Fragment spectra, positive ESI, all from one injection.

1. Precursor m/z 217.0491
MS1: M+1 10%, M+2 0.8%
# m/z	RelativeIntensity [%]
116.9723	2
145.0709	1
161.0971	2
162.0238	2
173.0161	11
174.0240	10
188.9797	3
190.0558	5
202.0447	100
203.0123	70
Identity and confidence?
The ion is C12H9O4+. A better scan would help confirm this. Some main peaks are unassigned, so the spectrum may be mixed. tR 4285 s. Energy setting: 35.

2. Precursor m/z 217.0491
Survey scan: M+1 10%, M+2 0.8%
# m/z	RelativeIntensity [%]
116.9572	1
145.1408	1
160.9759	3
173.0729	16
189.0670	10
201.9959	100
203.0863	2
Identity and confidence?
The ion is C12H9O4+. A better scan would help confirm this. Some main peaks are unassigned, so the spectrum may be mixed. tR 4285 s. Energy setting: 35.

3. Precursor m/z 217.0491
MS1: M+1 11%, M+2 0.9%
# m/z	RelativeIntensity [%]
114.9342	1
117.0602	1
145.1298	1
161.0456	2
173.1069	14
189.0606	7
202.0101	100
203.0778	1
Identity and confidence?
The ion is C12H9O4+. A better scan would help confirm this. Some main peaks are unassigned, so the spectrum may be mixed. tR 4286 s. Energy setting: 35.

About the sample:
Listed for the study as a whole: Petroselinum crispum, blank sample
Mass spectrometer: LTQ-FT (Thermo Fisher Scientific)
Run details: cultivar: Paramount; tissue: shoot; organism: Petroselinum crispum
Study: LC-MS analysis of parsley
